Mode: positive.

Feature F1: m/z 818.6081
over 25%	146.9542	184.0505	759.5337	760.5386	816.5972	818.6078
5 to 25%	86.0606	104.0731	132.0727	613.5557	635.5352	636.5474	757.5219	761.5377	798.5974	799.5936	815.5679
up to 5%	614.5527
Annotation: Losses from the precursor: C3H9N to 759.5337. Low-mass fragments fit 86.0606 C4H8NO+. Retention 9.7 min.

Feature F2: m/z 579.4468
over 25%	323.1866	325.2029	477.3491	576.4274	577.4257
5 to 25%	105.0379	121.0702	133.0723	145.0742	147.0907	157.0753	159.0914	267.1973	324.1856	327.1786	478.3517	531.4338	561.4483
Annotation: Unassigned. Retention 9.8 min.

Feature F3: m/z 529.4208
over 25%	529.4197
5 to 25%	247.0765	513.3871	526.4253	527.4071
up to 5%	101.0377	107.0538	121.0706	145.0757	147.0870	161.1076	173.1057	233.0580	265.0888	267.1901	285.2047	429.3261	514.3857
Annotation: Low-mass fragments fit 161.1076 C10H13N2+. Retention 9.8 min.

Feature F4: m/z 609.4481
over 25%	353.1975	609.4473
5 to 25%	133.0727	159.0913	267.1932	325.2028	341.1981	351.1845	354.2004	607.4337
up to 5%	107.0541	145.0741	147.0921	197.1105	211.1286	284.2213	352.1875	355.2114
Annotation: Unassigned. Retention 10.4 min.

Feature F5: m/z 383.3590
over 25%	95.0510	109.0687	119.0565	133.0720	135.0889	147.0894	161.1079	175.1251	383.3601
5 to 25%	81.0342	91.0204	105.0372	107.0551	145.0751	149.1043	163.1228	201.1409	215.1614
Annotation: Low-mass fragments fit 163.1228 C10H15N2+, 161.1079 C10H13N2+. Retention 10.5 min.

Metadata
Organism: Sarcophyton glaucum
MS platform: maXis
Preparation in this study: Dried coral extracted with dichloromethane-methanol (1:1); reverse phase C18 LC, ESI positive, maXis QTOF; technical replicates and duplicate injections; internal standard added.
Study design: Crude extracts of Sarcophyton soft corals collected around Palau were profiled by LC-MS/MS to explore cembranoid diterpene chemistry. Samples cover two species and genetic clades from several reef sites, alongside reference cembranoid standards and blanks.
Strain: S. glaucum clade D
Method: C18 reverse phase, ESI positive, maXis
Extract: dichloromethane-methanol (1:1)
Material: soft coral crude extract
Latitude and longitude as deposited: 7.70 N, 134.56 E
Title: Sarcophyton coral samples from Palau
